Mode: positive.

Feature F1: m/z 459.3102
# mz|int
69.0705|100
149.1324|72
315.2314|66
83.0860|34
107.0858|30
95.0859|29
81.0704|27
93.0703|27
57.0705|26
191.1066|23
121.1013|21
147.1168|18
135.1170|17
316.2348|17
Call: [M+H]+ of C28H42O5; a weak lead is Chaxine B, CC(C)C(C)C=CC(C)C1CCC2C(=CC(=O)OC3(C)CCC(O)CC3=O)C(=O)CCC21C or something close to it. Class: Prenol lipids. (p = 0.51). Elutes at 10.1 min.
Annotated peaks: 57.0705 C4H9+; 69.0705 C5H9+; 81.0704 C6H9+; 83.0860 C6H11+; 93.0703 C7H9+; 95.0859 C7H11+; 107.0858 C8H11+; 149.1324 C11H17+; 191.1066 C12H15O2+; 315.2314 C21H31O2+
Structure candidates for C28H42O5 [M+H]+, most likely first: Chaxine B, CC(C)C(C)C=CC(C)C1CCC2C(=CC(=O)OC3(C)CCC(O)CC3=O)C(=O)CCC21C: 0.41; CC(C)C(C)C=CC(C)C1CCC2C(=CC(=O)OC3CCC(C)(O)C(=O)C3)C(=O)CCC21C: 0.16; none of these: 0.43

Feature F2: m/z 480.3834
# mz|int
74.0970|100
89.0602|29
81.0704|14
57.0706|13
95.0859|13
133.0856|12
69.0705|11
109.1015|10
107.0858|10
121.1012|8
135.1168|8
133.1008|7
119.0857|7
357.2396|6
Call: Best ion formula, uncertain: C32H50NO2+. This scan alone may not settle the call. (p = 0.82). Elutes at 10.2 min.
Annotated peaks: 57.0706 C4H9+; 69.0705 C5H9+; 74.0970 C4H12N+; 81.0704 C6H9+; 95.0859 C7H11+; 107.0858 C8H11+; 109.1015 C8H13+; 119.0857 C9H11+

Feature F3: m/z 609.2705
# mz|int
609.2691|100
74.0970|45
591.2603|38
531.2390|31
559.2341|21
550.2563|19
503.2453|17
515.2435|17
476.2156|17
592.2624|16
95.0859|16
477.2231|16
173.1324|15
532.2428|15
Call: C35H37N4O6+; most likely C35H36N4O6 as [M+H]+. No structure assigned. Class: Tetrapyrroles and derivatives. (p = 0.75). Elutes at 10.2 min.
Annotated peaks: 74.0970 C4H12N+; 95.0859 C7H11+; 503.2453 C32H31N4O2+; 531.2390 C33H31N4O3+ loss of C2H6O3; 550.2563 C33H34N4O4+•; 559.2341 C34H31N4O4+ loss of CH6O2; 591.2603 C35H35N4O5+ loss of H2O; 609.2691 C35H37N4O6+ (precursor)

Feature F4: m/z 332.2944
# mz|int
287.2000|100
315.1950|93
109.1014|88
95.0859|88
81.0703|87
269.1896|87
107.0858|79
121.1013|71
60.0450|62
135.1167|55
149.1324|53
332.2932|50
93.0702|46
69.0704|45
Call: Ion formula C22H38NO+; adduct and structure open. (p = 1.00). Elutes at 10.2 min.
Annotated peaks: 60.0450 C2H6NO+; 69.0704 C5H9+; 81.0703 C6H9+; 93.0702 C7H9+; 95.0859 C7H11+; 107.0858 C8H11+; 109.1014 C8H13+; 149.1324 C11H17+; 332.2932 C22H38NO+ (precursor)

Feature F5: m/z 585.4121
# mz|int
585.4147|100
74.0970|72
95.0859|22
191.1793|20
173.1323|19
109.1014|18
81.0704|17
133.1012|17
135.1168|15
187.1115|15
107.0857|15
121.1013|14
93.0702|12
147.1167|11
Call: Low-mass fragments fit 109.1014 C8H13+, 107.0857 C8H11+, 95.0859 C7H11+, 93.0702 C7H9+, 81.0704 C6H9+. No formula scored well. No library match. Elutes at 10.2 min.

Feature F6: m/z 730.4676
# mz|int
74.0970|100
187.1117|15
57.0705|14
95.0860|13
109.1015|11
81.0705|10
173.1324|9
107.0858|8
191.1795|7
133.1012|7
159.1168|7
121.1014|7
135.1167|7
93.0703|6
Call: Low-mass fragments fit 109.1015 C8H13+, 107.0858 C8H11+, 95.0860 C7H11+, 93.0703 C7H9+. No formula scored well. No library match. Elutes at 10.1 min.

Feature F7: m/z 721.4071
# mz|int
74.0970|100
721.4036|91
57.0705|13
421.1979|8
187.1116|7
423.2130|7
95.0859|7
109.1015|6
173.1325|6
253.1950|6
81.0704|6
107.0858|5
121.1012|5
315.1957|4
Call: Low-mass fragments fit 109.1015 C8H13+, 107.0858 C8H11+, 95.0859 C7H11+, 81.0704 C6H9+. No formula scored well. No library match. Elutes at 10.2 min.

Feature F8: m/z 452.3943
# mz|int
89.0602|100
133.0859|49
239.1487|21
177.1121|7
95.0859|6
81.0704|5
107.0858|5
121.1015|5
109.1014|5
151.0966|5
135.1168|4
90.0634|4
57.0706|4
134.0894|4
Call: Likely CCCCCCCCCCCCCCOCCOCCOCCOCCOCCO or a close isomer (C24H50O6, [M+NH4]+). Class: Organooxygen compounds. (p = 0.71). Elutes at 10.1 min.
Annotated peaks: 57.0706 C4H9+; 81.0704 C6H9+; 95.0859 C7H11+; 107.0858 C8H11+; 109.1014 C8H13+; 151.0966 C6H15O4+; 239.1487 C10H23O6+
Structure candidates for C24H50O6 [M+NH4]+, most likely first: CCCCCCCCCCCCCCOCCOCCOCCOCCOCCO: 0.71; none of these: 0.29

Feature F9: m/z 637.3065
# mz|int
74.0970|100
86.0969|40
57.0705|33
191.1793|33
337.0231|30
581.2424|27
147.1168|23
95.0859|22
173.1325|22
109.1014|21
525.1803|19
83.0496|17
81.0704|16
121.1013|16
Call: Low-mass fragments fit 109.1014 C8H13+, 95.0859 C7H11+, 86.0969 C5H12N+, 83.0496 C5H7O+. No formula scored well. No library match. Elutes at 10.2 min.

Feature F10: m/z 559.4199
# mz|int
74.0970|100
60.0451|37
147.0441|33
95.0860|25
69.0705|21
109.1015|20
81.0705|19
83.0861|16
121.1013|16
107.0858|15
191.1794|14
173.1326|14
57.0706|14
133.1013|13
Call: Low-mass fragments fit 109.1015 C8H13+, 107.0858 C8H11+, 95.0860 C7H11+. No formula scored well. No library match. Elutes at 10.2 min.

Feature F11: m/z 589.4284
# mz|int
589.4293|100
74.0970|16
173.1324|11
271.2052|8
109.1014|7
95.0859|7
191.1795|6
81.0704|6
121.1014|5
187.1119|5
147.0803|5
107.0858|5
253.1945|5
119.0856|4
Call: Ion formula C30H62NaO9+; adduct and structure open. Class: Organooxygen compounds. This ion alone may not settle the call. (p = 0.95). Elutes at 10.1 min.
Annotated peaks: 81.0704 C6H9+; 95.0859 C7H11+; 107.0858 C8H11+; 109.1014 C8H13+; 119.0856 C9H11+; 147.0803 C10H11O+; 187.1119 C13H15O+; 191.1795 C14H23+; 253.1945 C19H25+; 271.2052 C19H27O+; 589.4293 C30H62NaO9+ (precursor)

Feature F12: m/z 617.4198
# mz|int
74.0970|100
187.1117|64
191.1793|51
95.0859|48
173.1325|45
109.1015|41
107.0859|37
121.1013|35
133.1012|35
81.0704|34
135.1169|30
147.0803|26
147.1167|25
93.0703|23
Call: Best ion formula, uncertain: C40H57O5+. This ion alone may not settle the call. (p = 0.55). Elutes at 10.1 min.
Annotated peaks: 81.0704 C6H9+; 93.0703 C7H9+; 95.0859 C7H11+; 107.0859 C8H11+; 109.1015 C8H13+; 147.0803 C10H11O+; 187.1117 C13H15O+; 191.1793 C14H23+

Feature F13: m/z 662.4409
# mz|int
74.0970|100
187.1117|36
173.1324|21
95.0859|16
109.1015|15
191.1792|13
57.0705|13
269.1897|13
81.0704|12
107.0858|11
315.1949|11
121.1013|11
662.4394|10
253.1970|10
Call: Low-mass fragments fit 109.1015 C8H13+, 107.0858 C8H11+, 95.0859 C7H11+, 81.0704 C6H9+. No formula scored well. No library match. Elutes at 10.1 min.

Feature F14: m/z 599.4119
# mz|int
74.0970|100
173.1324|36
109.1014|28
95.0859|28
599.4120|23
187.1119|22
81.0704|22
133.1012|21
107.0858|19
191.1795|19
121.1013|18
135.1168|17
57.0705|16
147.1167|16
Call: Low-mass fragments fit 109.1014 C8H13+, 107.0858 C8H11+, 95.0859 C7H11+. No formula scored well. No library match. Elutes at 10.2 min.

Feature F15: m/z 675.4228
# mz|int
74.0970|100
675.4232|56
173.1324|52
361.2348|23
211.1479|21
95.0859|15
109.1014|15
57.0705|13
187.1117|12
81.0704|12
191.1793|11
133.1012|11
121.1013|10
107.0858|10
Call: Low-mass fragments fit 109.1014 C8H13+, 107.0858 C8H11+, 95.0859 C7H11+, 81.0704 C6H9+. No formula scored well. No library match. Elutes at 10.2 min.

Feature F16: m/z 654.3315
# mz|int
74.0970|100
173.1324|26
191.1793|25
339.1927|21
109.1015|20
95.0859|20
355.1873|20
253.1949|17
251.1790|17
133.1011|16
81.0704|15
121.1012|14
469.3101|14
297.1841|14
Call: Best ion formula, uncertain: C33H54NO8P2+. This ion alone may not settle the call. (p = 0.63). Elutes at 10.2 min.
Annotated peaks: 81.0704 C6H9+; 95.0859 C7H11+; 109.1015 C8H13+; 191.1793 C14H23+; 251.1790 C19H23+; 253.1949 C19H25+; 297.1841 C20H25O2+

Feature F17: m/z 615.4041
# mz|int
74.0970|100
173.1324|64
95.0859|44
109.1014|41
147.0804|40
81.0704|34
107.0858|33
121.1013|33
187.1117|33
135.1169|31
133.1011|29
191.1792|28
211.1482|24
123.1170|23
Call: Best ion formula, uncertain: C40H55O5+. This ion alone may not settle the call. (p = 0.58). Elutes at 10.1 min.
Annotated peaks: 81.0704 C6H9+; 95.0859 C7H11+; 107.0858 C8H11+; 109.1014 C8H13+; 123.1170 C9H15+; 147.0804 C10H11O+; 187.1117 C13H15O+; 191.1792 C14H23+; 211.1482 C16H19+

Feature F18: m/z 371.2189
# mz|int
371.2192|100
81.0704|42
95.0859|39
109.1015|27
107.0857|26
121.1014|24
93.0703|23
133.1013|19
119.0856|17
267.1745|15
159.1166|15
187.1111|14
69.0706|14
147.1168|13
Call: Best ion formula, uncertain: C21H32NaO4+. (p = 0.82). Elutes at 10.1 min.
Annotated peaks: 69.0706 C5H9+; 81.0704 C6H9+; 93.0703 C7H9+; 95.0859 C7H11+; 107.0857 C8H11+; 109.1015 C8H13+; 119.0856 C9H11+; 187.1111 C13H15O+; 267.1745 C19H23O+; 371.2192 C21H32NaO4+ (precursor)

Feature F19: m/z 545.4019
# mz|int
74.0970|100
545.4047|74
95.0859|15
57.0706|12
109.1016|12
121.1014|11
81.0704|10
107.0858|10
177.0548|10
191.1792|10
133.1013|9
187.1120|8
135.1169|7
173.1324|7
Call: Best ion formula, uncertain: C33H54NO5+. The selected precursor is its M+1 isotope peak. (p = 0.64). Elutes at 10.2 min.

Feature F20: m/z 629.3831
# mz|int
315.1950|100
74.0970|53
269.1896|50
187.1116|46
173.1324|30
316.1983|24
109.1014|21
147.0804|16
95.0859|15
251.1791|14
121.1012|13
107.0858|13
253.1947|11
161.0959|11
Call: [2M+H]+ of C20H26O3; a weak lead is CC(C)c1ccc2c(c1)C(=O)CC1C(C)(C(=O)O)CCCC21C or something close to it. This ion alone may not settle the call. (p = 0.65). Elutes at 10.1 min.
Annotated peaks: 95.0859 C7H11+; 107.0858 C8H11+; 109.1014 C8H13+; 147.0804 C10H11O+; 161.0959 C11H13O+; 187.1116 C13H15O+; 251.1791 C19H23+; 253.1947 C19H25+; 269.1896 C19H25O+; 315.1950 C20H27O3+

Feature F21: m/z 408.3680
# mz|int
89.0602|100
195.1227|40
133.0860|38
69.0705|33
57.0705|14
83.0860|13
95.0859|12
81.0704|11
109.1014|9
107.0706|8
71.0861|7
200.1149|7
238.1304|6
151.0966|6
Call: [M+NH4]+ of C22H46O5; a weak lead is 2-[2-[2-(2-tetradecoxyethoxy)ethoxy]ethoxy]ethanol, CCCCCCCCCCCCCCOCCOCCOCCOCCO or something close to it. Class: Organooxygen compounds. This scan alone may not settle the call. (p = 0.56). Elutes at 10.2 min.
Annotated peaks: 57.0705 C4H9+; 69.0705 C5H9+; 71.0861 C5H11+; 81.0704 C6H9+; 83.0860 C6H11+; 95.0859 C7H11+; 107.0706 C4H11O3+; 109.1014 C8H13+; 151.0966 C6H15O4+; 195.1227 C8H19O5+
Structure candidates for C22H46O5 [M+NH4]+, most likely first: 2-[2-[2-(2-tetradecoxyethoxy)ethoxy]ethoxy]ethanol, CCCCCCCCCCCCCCOCCOCCOCCOCCO: 0.56; none of these: 0.44

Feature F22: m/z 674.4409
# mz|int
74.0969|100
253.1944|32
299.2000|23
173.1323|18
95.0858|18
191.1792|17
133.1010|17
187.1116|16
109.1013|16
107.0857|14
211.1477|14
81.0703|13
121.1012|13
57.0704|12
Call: Best ion formula, uncertain: C42H60NO6+. This ion alone may not settle the call. (p = 0.72). Elutes at 10.1 min.
Annotated peaks: 57.0704 C4H9+; 74.0969 C4H12N+; 81.0703 C6H9+; 95.0858 C7H11+; 107.0857 C8H11+; 109.1013 C8H13+; 187.1116 C13H15O+; 191.1792 C14H23+; 211.1477 C16H19+; 253.1944 C19H25+; 299.2000 C20H27O2+

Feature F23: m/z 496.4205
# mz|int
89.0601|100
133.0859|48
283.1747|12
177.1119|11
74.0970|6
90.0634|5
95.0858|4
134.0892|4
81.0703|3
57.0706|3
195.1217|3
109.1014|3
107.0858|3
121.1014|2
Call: Best ion formula, uncertain: C26H58NO7+. (p = 0.67). Elutes at 10.1 min.
Annotated peaks: 95.0858 C7H11+; 283.1747 C12H27O7+
Structure candidates for C26H54O7 [M+NH4]+, most likely first: 3,6,9,12,15,18-Hexaoxadotriacontan-1-ol, CCCCCCCCCCCCCCOCCOCCOCCOCCOCCOCCO: 0.41; none of these: 0.59

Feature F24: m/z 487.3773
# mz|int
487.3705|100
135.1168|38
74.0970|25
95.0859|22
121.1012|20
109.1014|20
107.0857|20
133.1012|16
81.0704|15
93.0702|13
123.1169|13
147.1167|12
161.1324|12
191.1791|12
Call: Low-mass fragments fit 161.1324 C12H17+, 123.1169 C9H15+, 109.1014 C8H13+, 107.0857 C8H11+, 95.0859 C7H11+, 93.0702 C7H9+, 81.0704 C6H9+. No formula scored well. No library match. Elutes at 10.1 min.

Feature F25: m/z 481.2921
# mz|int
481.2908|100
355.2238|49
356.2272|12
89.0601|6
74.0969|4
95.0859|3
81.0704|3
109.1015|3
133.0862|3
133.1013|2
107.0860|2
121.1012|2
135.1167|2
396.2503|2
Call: C28H42NaO5+; most likely C28H42O5 as [M+Na]+. No structure assigned. Class: Prenol lipids. (p = 0.77). Elutes at 10.1 min.
Annotated peaks: 81.0704 C6H9+; 95.0859 C7H11+; 109.1015 C8H13+; 355.2238 C21H32NaO3+; 481.2908 C28H42NaO5+ (precursor)
Structure candidates for C28H42O5 [M+Na]+, most likely first: Chaxine B, CC(C)C(C)C=CC(C)C1CCC2C(=CC(=O)OC3(C)CCC(O)CC3=O)C(=O)CCC21C: 0.30; CC(C)C(C)C=CC(C)C1CCC2C(=CC(=O)OC3CCC(C)(O)C(=O)C3)C(=O)CCC21C: 0.05; none of these: 0.65

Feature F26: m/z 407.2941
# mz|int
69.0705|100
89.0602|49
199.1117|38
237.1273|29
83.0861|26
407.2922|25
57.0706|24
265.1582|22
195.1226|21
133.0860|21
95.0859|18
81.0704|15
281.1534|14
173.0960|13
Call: Best ion formula, uncertain: C28H39O2+. This ion alone may not settle the call. (p = 0.66). Elutes at 10.2 min.
Annotated peaks: 57.0706 C4H9+; 69.0705 C5H9+; 81.0704 C6H9+; 83.0861 C6H11+; 95.0859 C7H11+; 173.0960 C12H13O+; 199.1117 C14H15O+; 237.1273 C17H17O+; 265.1582 C19H21O+; 281.1534 C19H21O2+; 407.2922 C28H39O2+ (precursor)

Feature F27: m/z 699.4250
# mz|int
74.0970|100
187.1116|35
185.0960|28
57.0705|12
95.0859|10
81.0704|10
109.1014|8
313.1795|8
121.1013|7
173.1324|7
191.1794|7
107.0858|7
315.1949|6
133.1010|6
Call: Low-mass fragments fit 109.1014 C8H13+, 107.0858 C8H11+, 95.0859 C7H11+, 81.0704 C6H9+. No formula scored well. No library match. Elutes at 10.2 min.

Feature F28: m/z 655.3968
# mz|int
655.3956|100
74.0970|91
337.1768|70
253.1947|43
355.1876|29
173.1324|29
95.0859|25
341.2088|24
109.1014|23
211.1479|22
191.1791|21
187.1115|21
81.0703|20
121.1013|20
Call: C40H56NaO6+; most likely C40H56O6 as [M+Na]+. No structure assigned. Class: Prenol lipids. This scan alone may not settle the call. (p = 0.85). Elutes at 10.1 min.
Annotated peaks: 81.0703 C6H9+; 95.0859 C7H11+; 109.1014 C8H13+; 187.1115 C13H15O+; 191.1791 C14H23+; 211.1479 C16H19+; 253.1947 C19H25+; 337.1768 C20H26NaO3+; 341.2088 C20H30NaO3+; 355.1876 C20H28NaO4+; 655.3956 C40H56NaO6+ (precursor)

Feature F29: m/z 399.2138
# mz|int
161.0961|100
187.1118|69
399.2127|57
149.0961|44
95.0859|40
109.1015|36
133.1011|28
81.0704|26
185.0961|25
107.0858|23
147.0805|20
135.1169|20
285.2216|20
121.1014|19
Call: C22H32NaO5+; most likely C22H32O5 as [M+Na]+. No structure assigned. (p = 0.78). Elutes at 10.1 min.
Annotated peaks: 81.0704 C6H9+; 95.0859 C7H11+; 107.0858 C8H11+; 109.1015 C8H13+; 147.0805 C10H11O+; 149.0961 C10H13O+; 161.0961 C11H13O+; 185.0961 C13H13O+; 187.1118 C13H15O+; 285.2216 C20H29O+; 399.2127 C22H32NaO5+ (precursor)

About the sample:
Source given for the study: environmental samples
Acquired on: Q Exactive HF
Preparation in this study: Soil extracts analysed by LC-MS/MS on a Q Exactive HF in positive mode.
This injection: material: forest soil; method: positive mode LC-MS/MS, Q Exactive HF; setting: forest
Dataset: Tuebingen Forest Soil Meta-Metabolome
MassIVE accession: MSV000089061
